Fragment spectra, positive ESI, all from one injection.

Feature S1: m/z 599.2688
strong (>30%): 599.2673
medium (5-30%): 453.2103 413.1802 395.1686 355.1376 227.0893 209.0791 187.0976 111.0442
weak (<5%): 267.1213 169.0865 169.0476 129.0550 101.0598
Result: Fragments with one fitting formula: 169.0865 C9H13O3+, 129.0550 C6H9O3+, 111.0442 C6H7O2+, 101.0598 C5H9O2+. No formula scored well. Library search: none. RT = 8.7 min

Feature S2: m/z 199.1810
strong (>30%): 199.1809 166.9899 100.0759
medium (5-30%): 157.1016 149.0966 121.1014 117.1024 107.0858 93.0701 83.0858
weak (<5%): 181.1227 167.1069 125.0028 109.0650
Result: Fragments with one fitting formula: 117.1024 C5H13N2O+, 100.0759 C5H10NO+, 83.0858 C6H11+. No formula scored well. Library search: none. RT = 7.6 min

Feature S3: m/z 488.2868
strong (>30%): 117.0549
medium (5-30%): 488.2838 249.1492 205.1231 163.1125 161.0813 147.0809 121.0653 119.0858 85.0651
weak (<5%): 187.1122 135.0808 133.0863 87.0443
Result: Fragments with one fitting formula: 163.1125 C11H15O+, 161.0813 C7H13O4+, 121.0653 C8H9O+, 117.0549 C5H9O3+, 85.0651 C5H9O+. No formula scored well. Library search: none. RT = 8.7 min

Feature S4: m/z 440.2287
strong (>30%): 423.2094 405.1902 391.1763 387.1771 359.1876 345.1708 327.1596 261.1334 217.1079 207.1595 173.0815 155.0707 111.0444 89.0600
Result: Fragments with one fitting formula: 173.0815 C8H13O4+, 155.0707 C8H11O3+, 111.0444 C6H7O2+, 89.0600 C4H9O2+. Possible markers: 89.0600 (polyethylene glycol unit). No formula scored well. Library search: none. RT = 7.7 min

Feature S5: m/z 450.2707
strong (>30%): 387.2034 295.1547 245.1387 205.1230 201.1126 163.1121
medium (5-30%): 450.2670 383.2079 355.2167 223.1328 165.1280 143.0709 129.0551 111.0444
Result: Fragments with one fitting formula: 165.1280 C11H17O+, 163.1121 C11H15O+, 143.0709 C7H11O3+, 129.0551 C6H9O3+, 111.0444 C6H7O2+. No formula scored well. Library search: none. RT = 8.1 min

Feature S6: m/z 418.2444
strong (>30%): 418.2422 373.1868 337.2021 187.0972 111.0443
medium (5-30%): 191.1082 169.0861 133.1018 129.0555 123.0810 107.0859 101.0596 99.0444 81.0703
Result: Fragments with one fitting formula: 129.0555 C6H9O3+, 123.0810 C8H11O+, 111.0443 C6H7O2+, 107.0859 C8H11+, 99.0444 C5H7O2+. No formula scored well. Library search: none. RT = 9.0 min

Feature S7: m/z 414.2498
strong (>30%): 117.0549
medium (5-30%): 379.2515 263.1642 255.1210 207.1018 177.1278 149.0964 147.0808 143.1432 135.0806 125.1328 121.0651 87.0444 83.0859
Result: Fragments with one fitting formula: 125.1328 C9H17+, 121.0651 C8H9O+, 117.0549 C5H9O3+, 87.0444 C4H7O2+, 83.0859 C6H11+. No formula scored well. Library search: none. RT = 9.8 min

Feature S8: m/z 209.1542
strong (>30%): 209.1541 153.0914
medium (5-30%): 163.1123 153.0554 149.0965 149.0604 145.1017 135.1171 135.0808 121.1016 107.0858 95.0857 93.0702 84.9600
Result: Fragments with one fitting formula: 153.0914 C9H13O2+, 135.1171 C10H15+, 135.0808 C9H11O+, 107.0858 C8H11+, 93.0702 C7H9+. No formula scored well. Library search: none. RT = 8.6 min

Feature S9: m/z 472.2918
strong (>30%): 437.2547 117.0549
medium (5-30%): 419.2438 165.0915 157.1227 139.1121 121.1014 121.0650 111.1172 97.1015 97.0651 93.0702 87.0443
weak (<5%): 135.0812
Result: Fragments with one fitting formula: 157.1227 C9H17O2+, 139.1121 C9H15O+, 121.1014 C9H13+, 117.0549 C5H9O3+, 97.0651 C6H9O+. No formula scored well. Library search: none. RT = 9.5 min

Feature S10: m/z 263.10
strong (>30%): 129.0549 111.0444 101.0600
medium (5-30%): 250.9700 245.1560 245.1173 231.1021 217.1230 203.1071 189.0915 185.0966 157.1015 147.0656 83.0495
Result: Fragments with one fitting formula: 147.0656 C6H11O4+, 129.0549 C6H9O3+, 111.0444 C6H7O2+, 101.0600 C5H9O2+, 83.0495 C5H7O+. No formula scored well. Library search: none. RT = 7.6 min

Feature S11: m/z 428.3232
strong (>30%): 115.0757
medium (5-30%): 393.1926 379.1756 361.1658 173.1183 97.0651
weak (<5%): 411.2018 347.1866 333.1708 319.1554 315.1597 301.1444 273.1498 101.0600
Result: Fragments with one fitting formula: 115.0757 C6H11O2+, 97.0651 C6H9O+. No formula scored well. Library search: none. RT = 8.0 min

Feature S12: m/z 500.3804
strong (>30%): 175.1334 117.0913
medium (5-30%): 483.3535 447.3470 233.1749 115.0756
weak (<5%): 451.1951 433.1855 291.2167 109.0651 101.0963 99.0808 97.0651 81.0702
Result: Fragments with one fitting formula: 117.0913 C6H13O2+, 115.0756 C6H11O2+. No formula scored well. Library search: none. RT = 7.7 min

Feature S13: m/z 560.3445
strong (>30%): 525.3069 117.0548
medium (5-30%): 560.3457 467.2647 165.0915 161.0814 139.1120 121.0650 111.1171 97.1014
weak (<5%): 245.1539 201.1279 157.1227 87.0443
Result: Fragments with one fitting formula: 161.0814 C7H13O4+, 139.1120 C9H15O+, 121.0650 C8H9O+, 117.0548 C5H9O3+, 97.1014 C7H13+. No formula scored well. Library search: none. RT = 9.6 min

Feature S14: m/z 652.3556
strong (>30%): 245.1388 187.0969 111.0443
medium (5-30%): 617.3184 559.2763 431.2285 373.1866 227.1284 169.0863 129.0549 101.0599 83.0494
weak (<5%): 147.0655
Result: Fragments with one fitting formula: 129.0549 C6H9O3+, 111.0443 C6H7O2+, 101.0599 C5H9O2+, 83.0494 C5H7O+. No formula scored well. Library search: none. RT = 9.0 min

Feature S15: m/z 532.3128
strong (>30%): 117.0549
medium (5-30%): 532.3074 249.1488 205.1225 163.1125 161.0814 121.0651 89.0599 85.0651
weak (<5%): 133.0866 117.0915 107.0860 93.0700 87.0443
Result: Fragments with one fitting formula: 161.0814 C7H13O4+, 121.0651 C8H9O+, 117.0549 C5H9O3+, 89.0599 C4H9O2+, 85.0651 C5H9O+. No formula scored well. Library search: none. RT = 8.7 min

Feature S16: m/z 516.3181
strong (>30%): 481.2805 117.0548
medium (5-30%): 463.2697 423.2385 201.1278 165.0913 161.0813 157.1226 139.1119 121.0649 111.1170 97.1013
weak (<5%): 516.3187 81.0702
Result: Fragments with one fitting formula: 139.1119 C9H15O+, 121.0649 C8H9O+, 117.0548 C5H9O3+, 111.1170 C8H15+, 97.1013 C7H13+. No formula scored well. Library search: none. RT = 9.6 min

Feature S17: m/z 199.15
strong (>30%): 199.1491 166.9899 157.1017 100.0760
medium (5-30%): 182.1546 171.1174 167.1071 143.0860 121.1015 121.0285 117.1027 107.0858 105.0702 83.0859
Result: Possibly a dimer of the ion at 100.0760. Fragments with one fitting formula: 157.1017 C12H13+, 143.0860 C11H11+, 121.1015 C9H13+, 107.0858 C8H11+, 83.0859 C6H11+. No formula scored well. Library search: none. RT = 7.6 min

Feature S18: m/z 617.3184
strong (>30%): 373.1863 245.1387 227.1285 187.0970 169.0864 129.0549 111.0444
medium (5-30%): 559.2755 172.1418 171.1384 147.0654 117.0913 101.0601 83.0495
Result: Fragments with one fitting formula: 171.1384 C10H19O2+, 169.0864 C9H13O3+, 129.0549 C6H9O3+, 111.0444 C6H7O2+, 101.0601 C5H9O2+. No formula scored well. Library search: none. RT = 9.2 min

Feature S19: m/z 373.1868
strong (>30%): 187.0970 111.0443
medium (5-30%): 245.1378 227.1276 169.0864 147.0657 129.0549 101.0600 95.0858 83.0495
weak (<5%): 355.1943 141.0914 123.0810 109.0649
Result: Possibly a dimer of the ion at 187.0970. Fragments with one fitting formula: 169.0864 C9H13O3+, 129.0549 C6H9O3+, 111.0443 C6H7O2+, 101.0600 C5H9O2+, 83.0495 C5H7O+. No formula scored well. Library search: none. RT = 9.2 min

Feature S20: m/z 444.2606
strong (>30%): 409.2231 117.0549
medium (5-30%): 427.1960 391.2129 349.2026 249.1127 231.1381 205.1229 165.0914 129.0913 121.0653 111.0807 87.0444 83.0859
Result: Fragments with one fitting formula: 129.0913 C7H13O2+, 121.0653 C8H9O+, 117.0549 C5H9O3+, 111.0807 C7H11O+, 83.0859 C6H11+. No formula scored well. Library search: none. RT = 9.0 min

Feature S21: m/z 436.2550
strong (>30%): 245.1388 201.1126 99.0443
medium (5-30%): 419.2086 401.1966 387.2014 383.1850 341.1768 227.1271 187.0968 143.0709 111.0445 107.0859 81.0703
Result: Fragments with one fitting formula: 143.0709 C7H11O3+, 111.0445 C6H7O2+, 107.0859 C8H11+, 99.0443 C5H7O2+, 81.0703 C6H9+. No formula scored well. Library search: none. RT = 8.2 min

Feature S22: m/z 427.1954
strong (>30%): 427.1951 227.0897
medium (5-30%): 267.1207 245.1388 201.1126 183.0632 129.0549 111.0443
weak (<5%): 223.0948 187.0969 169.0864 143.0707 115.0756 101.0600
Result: Fragments with one fitting formula: 169.0864 C9H13O3+, 143.0707 C7H11O3+, 129.0549 C6H9O3+, 111.0443 C6H7O2+, 101.0600 C5H9O2+. No formula scored well. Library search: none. RT = 8.1 min

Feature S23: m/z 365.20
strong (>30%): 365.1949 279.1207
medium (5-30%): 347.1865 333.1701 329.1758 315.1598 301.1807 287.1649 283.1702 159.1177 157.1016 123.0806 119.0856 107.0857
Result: Reads as calcium adduct ion (CaC16H36NO3Cl+). Estimated probability 0.51. RT = 8.2 min

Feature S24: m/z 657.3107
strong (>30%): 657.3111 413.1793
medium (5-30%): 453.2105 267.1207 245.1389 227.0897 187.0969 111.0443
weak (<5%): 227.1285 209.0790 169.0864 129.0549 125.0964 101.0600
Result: Fragments with one fitting formula: 169.0864 C9H13O3+, 129.0549 C6H9O3+, 125.0964 C8H13O+, 111.0443 C6H7O2+, 101.0600 C5H9O2+. No formula scored well. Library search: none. RT = 9.0 min

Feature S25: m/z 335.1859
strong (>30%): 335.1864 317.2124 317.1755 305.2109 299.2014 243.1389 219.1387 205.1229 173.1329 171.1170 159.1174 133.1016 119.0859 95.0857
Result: Fragments with one fitting formula: 173.1329 C13H17+, 171.1170 C13H15+, 159.1174 C12H15+, 119.0859 C9H11+, 95.0857 C7H11+. No formula scored well. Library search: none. RT = 8.0 min

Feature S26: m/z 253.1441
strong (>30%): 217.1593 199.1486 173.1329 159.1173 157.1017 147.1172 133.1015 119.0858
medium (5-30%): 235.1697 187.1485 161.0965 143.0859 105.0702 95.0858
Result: Fragments with one fitting formula: 173.1329 C13H17+, 159.1173 C12H15+, 147.1172 C11H15+, 133.1015 C10H13+, 119.0858 C9H11+. No formula scored well. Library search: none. RT = 8.1 min

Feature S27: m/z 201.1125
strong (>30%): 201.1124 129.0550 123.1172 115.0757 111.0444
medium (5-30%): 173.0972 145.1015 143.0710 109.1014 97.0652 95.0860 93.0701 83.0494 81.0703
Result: Fragments with one fitting formula: 129.0550 C6H9O3+, 123.1172 C9H15+, 115.0757 C6H11O2+, 111.0444 C6H7O2+, 83.0494 C5H7O+. No formula scored well. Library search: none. RT = 8.2 min

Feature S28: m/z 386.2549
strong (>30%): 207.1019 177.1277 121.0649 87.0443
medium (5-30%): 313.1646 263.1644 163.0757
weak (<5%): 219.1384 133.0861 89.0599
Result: Fragments with one fitting formula: 121.0649 C8H9O+, 87.0443 C4H7O2+. No formula scored well. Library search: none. RT = 8.8 min

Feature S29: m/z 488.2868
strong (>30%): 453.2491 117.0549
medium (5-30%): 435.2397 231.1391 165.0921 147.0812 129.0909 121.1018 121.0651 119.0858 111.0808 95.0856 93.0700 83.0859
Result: Fragments with one fitting formula: 129.0909 C7H13O2+, 121.0651 C8H9O+, 117.0549 C5H9O3+, 111.0808 C7H11O+, 83.0859 C6H11+. No formula scored well. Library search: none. RT = 9.0 min

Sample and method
Source given for the study: environmental samples
Mass spectrometer: Q Exactive
Preparation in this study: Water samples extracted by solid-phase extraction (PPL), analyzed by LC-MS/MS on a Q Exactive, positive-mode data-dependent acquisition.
Setting: coral reef, Moorea
Material: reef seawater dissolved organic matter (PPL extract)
Extract: solid-phase extraction (PPL)
Data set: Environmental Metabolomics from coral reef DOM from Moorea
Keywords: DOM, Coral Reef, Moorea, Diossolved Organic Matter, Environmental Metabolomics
